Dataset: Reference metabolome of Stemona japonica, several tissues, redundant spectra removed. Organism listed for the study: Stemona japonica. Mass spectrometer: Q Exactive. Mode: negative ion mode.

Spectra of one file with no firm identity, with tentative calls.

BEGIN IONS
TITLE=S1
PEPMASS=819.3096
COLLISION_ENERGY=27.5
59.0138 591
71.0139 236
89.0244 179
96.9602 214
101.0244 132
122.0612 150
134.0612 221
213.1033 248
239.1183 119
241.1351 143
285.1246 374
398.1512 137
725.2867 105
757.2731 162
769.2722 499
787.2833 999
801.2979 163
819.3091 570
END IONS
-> Tentative composition C41H47N4O14-. Estimated probability 0.63.
Peak assignments: 59.0138: C2H3O2-; 71.0139: C3H3O2-; 89.0244: C3H5O3-; 101.0244: C4H5O3-; 122.0612: C7H8NO-; 134.0612: C8H8NO-; 213.1033: C13H13N2O-; 239.1183: C15H15N2O-; 241.1351: C15H17N2O-; 285.1246: C16H17N2O3-; 398.1512: C24H20N3O3-; 757.2731: C39H41N4O12- (C2H6O2 lost); 769.2722: C40H41N4O12- (CH6O2 lost); 787.2833: C40H43N4O13- (CH4O lost); 801.2979: C41H45N4O13- (H2O lost); 819.3091: C41H47N4O14- (precursor)

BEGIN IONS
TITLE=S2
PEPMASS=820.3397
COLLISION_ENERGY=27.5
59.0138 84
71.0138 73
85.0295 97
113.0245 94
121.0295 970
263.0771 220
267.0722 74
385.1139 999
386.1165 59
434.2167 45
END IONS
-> Fragments with one fitting formula: 113.0245 C5H5O3-, 85.0295 C4H5O2-, 71.0138 C3H3O2-, 59.0138 C2H3O2-.

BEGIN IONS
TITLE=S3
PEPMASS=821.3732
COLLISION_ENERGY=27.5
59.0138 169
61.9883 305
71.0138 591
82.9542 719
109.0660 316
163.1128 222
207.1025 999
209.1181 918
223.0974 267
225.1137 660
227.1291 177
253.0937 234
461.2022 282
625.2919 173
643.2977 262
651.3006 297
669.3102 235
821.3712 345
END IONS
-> Fragments with one fitting formula: 163.1128 C11H15O-, 109.0660 C7H9O-, 71.0138 C3H3O2-, 59.0138 C2H3O2-.

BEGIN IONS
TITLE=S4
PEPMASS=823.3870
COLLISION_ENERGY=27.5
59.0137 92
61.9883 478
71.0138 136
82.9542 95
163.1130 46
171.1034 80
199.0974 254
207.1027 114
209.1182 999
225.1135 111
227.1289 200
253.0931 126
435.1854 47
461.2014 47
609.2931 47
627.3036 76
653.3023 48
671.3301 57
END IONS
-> Fragments with one fitting formula: 171.1034 C9H15O3-, 71.0138 C3H3O2-, 59.0137 C2H3O2-.

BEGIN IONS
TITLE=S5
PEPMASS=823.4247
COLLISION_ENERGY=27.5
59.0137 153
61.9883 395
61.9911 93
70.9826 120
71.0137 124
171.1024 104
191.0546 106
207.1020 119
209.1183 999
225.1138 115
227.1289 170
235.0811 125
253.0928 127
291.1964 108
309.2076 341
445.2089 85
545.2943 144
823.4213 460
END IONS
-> Fragments with one fitting formula: 171.1024 C9H15O3-, 71.0137 C3H3O2-, 59.0137 C2H3O2-.

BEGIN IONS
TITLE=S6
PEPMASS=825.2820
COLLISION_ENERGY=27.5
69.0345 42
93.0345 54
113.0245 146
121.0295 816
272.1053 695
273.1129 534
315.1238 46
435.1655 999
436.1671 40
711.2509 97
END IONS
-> Tentative composition C38H49O20-. Estimated probability 0.58.
Peak assignments: 69.0345: C4H5O-; 93.0345: C6H5O-; 113.0245: C5H5O3-; 121.0295: C7H5O2-; 272.1053: C16H16O4-•; 273.1129: C16H17O4-; 315.1238: C18H19O5-; 435.1655: C22H27O9-; 711.2509: C33H43O17- (C5H6O3 lost)

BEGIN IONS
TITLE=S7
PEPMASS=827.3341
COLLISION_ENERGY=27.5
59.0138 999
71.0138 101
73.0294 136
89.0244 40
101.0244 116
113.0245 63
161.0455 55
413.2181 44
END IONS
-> Ion C39H55O19-, likely [M+HCOO]- of C38H54O17; structure open. Estimated probability 0.72.
Peak assignments: 59.0138: C2H3O2-; 71.0138: C3H3O2-; 73.0294: C3H5O2-; 89.0244: C3H5O3-; 101.0244: C4H5O3-; 113.0245: C5H5O3-; 161.0455: C6H9O5-; 413.2181: C21H33O8-

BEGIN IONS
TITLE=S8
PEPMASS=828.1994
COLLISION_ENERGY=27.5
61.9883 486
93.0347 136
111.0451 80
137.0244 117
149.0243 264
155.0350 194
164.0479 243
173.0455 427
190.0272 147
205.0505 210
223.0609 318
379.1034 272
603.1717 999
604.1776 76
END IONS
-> Fragments with one fitting formula: 173.0455 C7H9O5-, 155.0350 C7H7O4-, 111.0451 C6H7O2-, 93.0347 C6H5O-.

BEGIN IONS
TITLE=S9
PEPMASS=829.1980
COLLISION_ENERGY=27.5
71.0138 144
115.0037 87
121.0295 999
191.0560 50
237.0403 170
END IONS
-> Fragments with one fitting formula: 115.0037 C4H3O4-, 71.0138 C3H3O2-.

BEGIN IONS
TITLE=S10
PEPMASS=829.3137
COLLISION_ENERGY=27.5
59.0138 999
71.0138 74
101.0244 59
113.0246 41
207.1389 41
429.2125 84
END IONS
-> Tentative composition C38H53O20-. Estimated probability 0.64.
Peak assignments: 59.0138: C2H3O2-; 71.0138: C3H3O2-; 101.0244: C4H5O3-; 113.0246: C5H5O3-; 207.1389: C13H19O2-; 429.2125: C21H33O9-

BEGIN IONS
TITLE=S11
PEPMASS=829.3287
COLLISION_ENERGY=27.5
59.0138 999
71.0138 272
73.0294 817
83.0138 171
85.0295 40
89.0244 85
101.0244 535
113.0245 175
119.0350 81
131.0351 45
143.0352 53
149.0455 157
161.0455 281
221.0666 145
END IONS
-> Fragments with one fitting formula: 161.0455 C6H9O5-, 149.0455 C5H9O5-, 143.0352 C6H7O4-, 119.0350 C4H7O4-, 113.0245 C5H5O3-, 101.0244 C4H5O3-, 89.0244 C3H5O3-, 83.0138 C4H3O2-, 73.0294 C3H5O2-, 71.0138 C3H3O2-, 59.0138 C2H3O2-. Possible markers: 161.0455 (hexose fragment), 113.0245 (hexuronic acid or hexose fragment).

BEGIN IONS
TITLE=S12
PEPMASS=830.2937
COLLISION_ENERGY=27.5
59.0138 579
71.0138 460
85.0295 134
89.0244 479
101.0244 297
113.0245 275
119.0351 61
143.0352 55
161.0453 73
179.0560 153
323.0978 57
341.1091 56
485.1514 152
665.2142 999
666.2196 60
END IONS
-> Fragments with one fitting formula: 143.0352 C6H7O4-, 119.0351 C4H7O4-, 113.0245 C5H5O3-, 101.0244 C4H5O3-, 89.0244 C3H5O3-, 85.0295 C4H5O2-, 71.0138 C3H3O2-, 59.0138 C2H3O2-. Possible markers: 113.0245 (hexuronic acid or hexose fragment), 89.0244 (lactate).

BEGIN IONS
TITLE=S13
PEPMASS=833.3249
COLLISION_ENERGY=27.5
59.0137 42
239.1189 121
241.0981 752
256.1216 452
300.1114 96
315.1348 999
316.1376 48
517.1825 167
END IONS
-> Tentative composition C42H49N4O14-. Estimated probability 0.73.
Peak assignments: 59.0137: C2H3O2-; 239.1189: C15H15N2O-; 241.0981: C14H13N2O2-; 256.1216: C15H16N2O2-•; 315.1348: C17H19N2O4-; 517.1825: C25H29N2O10-

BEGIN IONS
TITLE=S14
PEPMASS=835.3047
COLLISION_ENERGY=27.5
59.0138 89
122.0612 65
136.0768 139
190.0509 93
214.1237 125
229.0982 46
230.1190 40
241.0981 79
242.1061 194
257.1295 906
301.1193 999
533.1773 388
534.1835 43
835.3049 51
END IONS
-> Tentative composition C41H47N4O15-. Estimated probability 0.58.
Peak assignments: 59.0138: C2H3O2-; 122.0612: C7H8NO-; 136.0768: C8H10NO-; 190.0509: C10H8NO3-; 214.1237: C14H16NO-; 229.0982: C13H13N2O2-; 230.1190: C14H16NO2-; 241.0981: C14H13N2O2-; 242.1061: C14H14N2O2-•; 257.1295: C15H17N2O2-; 301.1193: C16H17N2O4-; 533.1773: C25H29N2O11-; 835.3049: C41H47N4O15- (precursor)

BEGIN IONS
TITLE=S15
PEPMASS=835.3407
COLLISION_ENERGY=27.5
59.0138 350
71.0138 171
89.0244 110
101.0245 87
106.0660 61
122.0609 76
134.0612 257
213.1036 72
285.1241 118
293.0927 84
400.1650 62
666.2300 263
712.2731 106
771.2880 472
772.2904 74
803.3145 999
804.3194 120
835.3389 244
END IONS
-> Tentative composition C42H51N4O14-. Estimated probability 0.81.
Peak assignments: 59.0138: C2H3O2-; 71.0138: C3H3O2-; 89.0244: C3H5O3-; 101.0245: C4H5O3-; 106.0660: C7H8N-; 122.0609: C7H8NO-; 134.0612: C8H8NO-; 213.1036: C13H13N2O-; 285.1241: C16H17N2O3-; 293.0927: C17H13N2O3-; 666.2300: C33H36N3O12- (C9H15NO2 lost); 712.2731: C35H42N3O13- (C7H9NO lost); 771.2880: C40H43N4O12- (C2H8O2 lost); 803.3145: C41H47N4O13- (CH4O lost); 835.3389: C42H51N4O14- (precursor)
